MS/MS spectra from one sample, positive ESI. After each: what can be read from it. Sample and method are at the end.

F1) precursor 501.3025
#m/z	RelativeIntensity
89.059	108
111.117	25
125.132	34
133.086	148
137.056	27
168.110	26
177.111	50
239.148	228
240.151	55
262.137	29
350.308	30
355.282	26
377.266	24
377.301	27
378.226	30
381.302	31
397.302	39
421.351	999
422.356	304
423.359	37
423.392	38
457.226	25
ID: Likely formula C23H48O9S ([M+H]+, ion C23H49O9S+). A better scan would help confirm this. (p = 0.79). tR 372 s.
Fragment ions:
  421.351 = C23H49O6+
  177.111 = C8H17O4+
  133.086 = C6H13O3+
  89.059 = C4H9O2+
Structure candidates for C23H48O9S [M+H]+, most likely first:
  CCCCCCCCCCCCCOCCOCCOCCOCCOCCOS(=O)(=O)O (45%)
  something else (55%)

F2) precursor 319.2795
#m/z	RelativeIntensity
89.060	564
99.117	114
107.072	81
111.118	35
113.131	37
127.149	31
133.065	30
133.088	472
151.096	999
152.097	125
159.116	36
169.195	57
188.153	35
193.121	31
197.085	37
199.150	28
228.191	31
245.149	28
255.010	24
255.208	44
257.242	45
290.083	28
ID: Tentatively Triethylene Glycol Monododecyl Ether, CCCCCCCCCCCCOCCOCCOCCO or a related isomer (C18H38O4, [M+H]+). Class: Organooxygen compounds. (p = 0.68). tR 404 s.
Fragment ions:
  169.195 = C12H25+
  151.096 = C6H15O4+
  107.072 = C4H11O3+
  99.117 = C7H15+
Structure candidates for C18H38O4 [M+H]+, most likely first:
  Triethylene Glycol Monododecyl Ether, CCCCCCCCCCCCOCCOCCOCCO (68%)
  something else (32%)

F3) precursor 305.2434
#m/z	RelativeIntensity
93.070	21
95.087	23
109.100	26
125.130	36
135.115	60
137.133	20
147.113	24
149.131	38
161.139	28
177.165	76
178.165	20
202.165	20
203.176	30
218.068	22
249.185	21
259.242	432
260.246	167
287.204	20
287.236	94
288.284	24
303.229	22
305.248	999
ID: Ion formula probably C20H33O2+. (p = 0.80). tR 440 s.
Fragment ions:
  305.248 = C20H33O2+ (precursor)
  287.236 = C20H31O+
  259.242 = C19H31+
  249.185 = C16H25O2+
  177.165 = C13H21+
  149.131 = C11H17+
  137.133 = C10H17+
  109.100 = C8H13+
  95.087 = C7H11+
  93.070 = C7H9+

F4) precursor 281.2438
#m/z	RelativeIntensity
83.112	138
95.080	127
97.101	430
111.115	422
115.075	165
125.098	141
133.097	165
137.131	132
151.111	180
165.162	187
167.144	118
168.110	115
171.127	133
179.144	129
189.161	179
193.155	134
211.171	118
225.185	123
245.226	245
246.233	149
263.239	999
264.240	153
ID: Ion formula probably C18H33O2+. A better scan would help confirm this. (p = 0.85). tR 375 s.
Fragment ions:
  263.239 = C18H31O+
  245.226 = C18H29+
  225.185 = C14H25O2+
  211.171 = C13H23O2+
  179.144 = C12H19O+
  167.144 = C11H19O+
  165.162 = C12H21+
  151.111 = C10H15O+
  137.131 = C10H17+
  115.075 = C6H11O2+
  111.115 = C8H15+
  97.101 = C7H13+

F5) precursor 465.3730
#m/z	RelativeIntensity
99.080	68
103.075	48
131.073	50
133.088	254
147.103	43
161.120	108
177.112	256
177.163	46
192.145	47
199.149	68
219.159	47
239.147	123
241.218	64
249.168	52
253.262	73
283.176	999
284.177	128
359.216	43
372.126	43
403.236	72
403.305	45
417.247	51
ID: Ion formula probably C25H53O7+. A better scan would help confirm this. (p = 0.78). tR 418 s.
Fragment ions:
  403.305 = C22H43O6+
  283.176 = C12H27O7+
  249.168 = C12H25O5+
  241.218 = C15H29O2+
  239.147 = C10H23O6+
  219.159 = C11H23O4+
  199.149 = C15H19+
  177.163 = C13H21+
  147.103 = C7H15O3+
  103.075 = C5H11O2+
  99.080 = C6H11O+
Structure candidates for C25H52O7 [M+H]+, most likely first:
  CCCCCCCCCCCCCOCCOCCOCCOCCOCCOCCO (7%)
  CCCCCCCCC(CCCC)OCCOCCOCCOCCOCCOCCO (3%)
  CCCCCCCC(CCCCC)OCCOCCOCCOCCOCCOCCO (3%)
  CCCCCCC(CCCCC)COCCOCCOCCOCCOCCOCCO (3%)
  CC(C)CCCCCCCCCCOCCOCCOCCOCCOCCOCCO (3%)
  something else (81%)

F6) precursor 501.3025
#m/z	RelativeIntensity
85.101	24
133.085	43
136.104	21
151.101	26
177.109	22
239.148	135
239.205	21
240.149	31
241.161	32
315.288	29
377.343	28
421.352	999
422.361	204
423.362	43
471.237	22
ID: Likely formula C23H48O9S ([M+H]+, ion C23H49O9S+). A better scan would help confirm this. (p = 0.75). tR 374 s.
Fragment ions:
  421.352 = C23H49O6+
  133.085 = C6H13O3+
Structure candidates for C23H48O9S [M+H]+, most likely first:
  CCCCCCCCCCCCCOCCOCCOCCOCCOCCOS(=O)(=O)O (45%)
  something else (55%)

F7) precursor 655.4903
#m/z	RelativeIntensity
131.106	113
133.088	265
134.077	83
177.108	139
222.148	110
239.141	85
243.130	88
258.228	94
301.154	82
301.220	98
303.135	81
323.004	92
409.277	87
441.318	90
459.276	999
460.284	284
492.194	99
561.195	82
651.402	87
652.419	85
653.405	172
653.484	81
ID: Likely formula C34H70O11 ([M+H]+, ion C34H71O11+). A better scan would help confirm this. (p = 0.74). tR 434 s.
Fragment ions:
  459.276 = C20H43O11+
  409.277 = C20H41O8+
  239.141 = C17H19O+
  131.106 = C7H15O2+
Structure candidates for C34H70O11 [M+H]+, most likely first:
  CCCCCCCCCCCCCCOCCOCCOCCOCCOCCOCCOCCOCCOCCOCCO (34%)
  something else (66%)

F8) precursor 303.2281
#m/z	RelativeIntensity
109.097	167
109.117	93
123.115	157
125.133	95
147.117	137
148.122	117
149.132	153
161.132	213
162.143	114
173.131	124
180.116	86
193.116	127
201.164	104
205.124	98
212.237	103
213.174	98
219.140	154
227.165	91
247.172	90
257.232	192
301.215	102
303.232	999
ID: Ion formula C20H31O2+; adduct and structure open. A better scan would help confirm this. tR 373 s.

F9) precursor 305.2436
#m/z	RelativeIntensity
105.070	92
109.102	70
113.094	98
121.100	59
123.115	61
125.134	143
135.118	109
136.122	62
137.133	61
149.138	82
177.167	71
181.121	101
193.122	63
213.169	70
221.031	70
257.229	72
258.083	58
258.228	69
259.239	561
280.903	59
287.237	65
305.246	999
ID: Ion formula C20H33O2+; adduct and structure open. A better scan would help confirm this. (p = 0.96). tR 437 s.
Fragment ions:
  305.246 = C20H33O2+ (precursor)
  287.237 = C20H31O+
  259.239 = C19H31+
  257.229 = C19H29+
  193.122 = C12H17O2+
  181.121 = C11H17O2+
  137.133 = C10H17+
  135.118 = C10H15+
  123.115 = C9H15+
  121.100 = C9H13+
  109.102 = C8H13+
  105.070 = C8H9+

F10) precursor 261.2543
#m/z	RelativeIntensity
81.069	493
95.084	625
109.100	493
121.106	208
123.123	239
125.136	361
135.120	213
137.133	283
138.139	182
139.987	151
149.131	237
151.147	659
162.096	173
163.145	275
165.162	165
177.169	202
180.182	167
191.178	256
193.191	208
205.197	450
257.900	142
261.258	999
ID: Ion formula C19H33+; adduct and structure open. A better scan would help confirm this. (p = 0.93). tR 454 s.
Fragment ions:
  261.258 = C19H33+ (precursor)
  205.197 = C15H25+
  191.178 = C14H23+
  165.162 = C12H21+
  151.147 = C11H19+
  149.131 = C11H17+
  137.133 = C10H17+
  109.100 = C8H13+
  95.084 = C7H11+
  81.069 = C6H9+

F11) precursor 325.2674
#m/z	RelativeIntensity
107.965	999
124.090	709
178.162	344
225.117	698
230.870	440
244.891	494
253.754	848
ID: Ion formula C18H38NaO3+; adduct and structure open. Another ion of the same compound would help confirm this. tR 447 s.

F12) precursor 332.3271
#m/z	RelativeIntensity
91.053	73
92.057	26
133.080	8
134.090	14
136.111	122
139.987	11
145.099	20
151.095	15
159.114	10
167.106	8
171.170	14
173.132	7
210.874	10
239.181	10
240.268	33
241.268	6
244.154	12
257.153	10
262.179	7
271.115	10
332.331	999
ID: Ion formula C23H42N+; adduct and structure open. Class: Benzene and substituted derivatives. A better scan would help confirm this. (p = 0.92). tR 371 s.
Fragment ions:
  332.331 = C23H42N+ (precursor)
  240.268 = C16H34N+
  173.132 = C13H17+
  136.111 = C9H14N+
  91.053 = C7H7+

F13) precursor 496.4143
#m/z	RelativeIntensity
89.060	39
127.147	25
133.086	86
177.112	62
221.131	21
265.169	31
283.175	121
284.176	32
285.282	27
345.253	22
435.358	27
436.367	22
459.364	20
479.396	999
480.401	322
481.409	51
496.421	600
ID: Ion formula probably C26H58NO7+. A better scan would help confirm this. (p = 0.66). tR 443 s.
Fragment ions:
  496.421 = C26H58NO7+ (precursor)
  479.396 = C26H55O7+
  283.175 = C12H27O7+
Structure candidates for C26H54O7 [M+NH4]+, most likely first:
  3,6,9,12,15,18-Hexaoxadotriacontan-1-ol, CCCCCCCCCCCCCCOCCOCCOCCOCCOCCOCCO (24%)
  something else (76%)

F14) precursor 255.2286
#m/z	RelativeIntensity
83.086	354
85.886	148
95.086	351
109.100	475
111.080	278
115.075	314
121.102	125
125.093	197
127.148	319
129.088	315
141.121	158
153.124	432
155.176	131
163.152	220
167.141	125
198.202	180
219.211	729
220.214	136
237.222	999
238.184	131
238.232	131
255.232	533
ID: Ion formula C16H31O2+; adduct and structure open. A better scan would help confirm this. (p = 0.94). tR 430 s.
Fragment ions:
  255.232 = C16H31O2+ (precursor)
  237.222 = C16H29O+
  219.211 = C16H27+
  127.148 = C9H19+
  121.102 = C9H13+
  115.075 = C6H11O2+
  111.080 = C7H11O+
  109.100 = C8H13+
  95.086 = C7H11+
  83.086 = C6H11+

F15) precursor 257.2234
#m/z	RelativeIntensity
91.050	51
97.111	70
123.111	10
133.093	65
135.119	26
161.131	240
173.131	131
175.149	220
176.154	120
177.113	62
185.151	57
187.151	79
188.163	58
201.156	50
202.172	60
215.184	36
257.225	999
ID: Ion formula probably C19H29+. Possibly formed in the source. (p = 0.87). tR 422 s.
Fragment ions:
  257.225 = C19H29+ (precursor)
  175.149 = C13H19+
  173.131 = C13H17+
  161.131 = C12H17+
  135.119 = C10H15+

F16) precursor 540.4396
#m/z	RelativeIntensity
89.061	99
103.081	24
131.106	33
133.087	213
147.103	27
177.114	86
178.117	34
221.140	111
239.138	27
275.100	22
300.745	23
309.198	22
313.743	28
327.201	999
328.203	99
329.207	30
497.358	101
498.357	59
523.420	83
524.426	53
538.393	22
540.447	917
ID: Ion formula probably C28H62NO8+. Another ion of the same compound would help confirm this. (p = 0.54). tR 436 s.
Fragment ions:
  540.447 = C28H62NO8+ (precursor)
  523.420 = C28H59O8+
  327.201 = C14H31O8+

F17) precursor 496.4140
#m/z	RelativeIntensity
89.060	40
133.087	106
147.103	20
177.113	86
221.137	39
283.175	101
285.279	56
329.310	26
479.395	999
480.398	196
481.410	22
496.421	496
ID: Ion formula probably C26H58NO7+. A better scan would help confirm this. (p = 0.70). tR 442 s.
Fragment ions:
  496.421 = C26H58NO7+ (precursor)
  479.395 = C26H55O7+
  283.175 = C12H27O7+
Structure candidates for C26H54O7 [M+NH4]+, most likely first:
  3,6,9,12,15,18-Hexaoxadotriacontan-1-ol, CCCCCCCCCCCCCCOCCOCCOCCOCCOCCOCCO (24%)
  something else (76%)

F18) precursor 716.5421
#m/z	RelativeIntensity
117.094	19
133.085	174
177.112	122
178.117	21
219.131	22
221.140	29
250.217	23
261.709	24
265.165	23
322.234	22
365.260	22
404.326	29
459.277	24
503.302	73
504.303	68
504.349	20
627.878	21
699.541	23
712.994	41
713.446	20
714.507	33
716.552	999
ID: Ion formula probably C36H78NO12+. A better scan would help confirm this. (p = 0.70). tR 431 s.
Fragment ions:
  716.552 = C36H78NO12+ (precursor)
  504.303 = C21H46NO12+
  503.302 = C22H47O12+
  459.277 = C20H43O11+
  265.165 = C12H25O6+
  250.217 = C16H28NO+
  177.112 = C8H17O4+
  133.085 = C6H13O3+

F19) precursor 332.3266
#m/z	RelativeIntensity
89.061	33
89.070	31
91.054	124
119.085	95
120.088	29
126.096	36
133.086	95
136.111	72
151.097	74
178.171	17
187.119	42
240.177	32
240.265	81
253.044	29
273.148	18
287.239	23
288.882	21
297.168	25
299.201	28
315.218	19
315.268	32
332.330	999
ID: Ion formula probably C23H42N+. A better scan would help confirm this. tR 373 s.

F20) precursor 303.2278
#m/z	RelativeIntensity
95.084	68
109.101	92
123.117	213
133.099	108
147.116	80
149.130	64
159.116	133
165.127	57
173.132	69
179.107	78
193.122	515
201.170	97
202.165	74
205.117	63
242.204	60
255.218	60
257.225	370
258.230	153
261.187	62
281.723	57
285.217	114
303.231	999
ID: Ion formula C20H31O2+; adduct and structure open. A better scan would help confirm this. (p = 0.94). tR 371 s.
Fragment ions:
  303.231 = C20H31O2+ (precursor)
  261.187 = C17H25O2+
  257.225 = C19H29+
  193.122 = C12H17O2+
  179.107 = C11H15O2+
  173.132 = C13H17+
  165.127 = C11H17O+
  159.116 = C12H15+
  149.130 = C11H17+
  147.116 = C11H15+
  133.099 = C10H13+
  123.117 = C9H15+
  109.101 = C8H13+
  95.084 = C7H11+
Structure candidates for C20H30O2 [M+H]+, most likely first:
  (5xi,9xi,13alpha)-Pimara-7,15-dien-18-oic acid, C=CC1(C)CCC2C(=CCC3C(C)(C(=O)O)CCCC23C)C1 (21%)
  something else (79%)

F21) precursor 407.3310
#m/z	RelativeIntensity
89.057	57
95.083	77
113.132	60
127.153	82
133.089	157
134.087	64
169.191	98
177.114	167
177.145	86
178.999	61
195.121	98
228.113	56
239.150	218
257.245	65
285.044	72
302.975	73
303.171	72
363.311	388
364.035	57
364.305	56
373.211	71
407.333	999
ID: Ion formula C22H47O6+; adduct and structure open. A better scan would help confirm this. tR 404 s.

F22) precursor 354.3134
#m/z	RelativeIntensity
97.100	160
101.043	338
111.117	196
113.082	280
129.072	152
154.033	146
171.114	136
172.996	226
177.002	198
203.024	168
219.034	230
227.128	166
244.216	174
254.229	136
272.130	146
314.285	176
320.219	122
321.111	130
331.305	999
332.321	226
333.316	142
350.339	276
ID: Fragments with one fitting formula: 111.117 C8H15+, 97.100 C7H13+. tR 431 s.

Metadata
Source: Homo sapiens
Instrument: maXis
Preparation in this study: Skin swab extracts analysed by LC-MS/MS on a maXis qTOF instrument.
Sample metadata: material: skin swab extract
Dataset: skin swabs
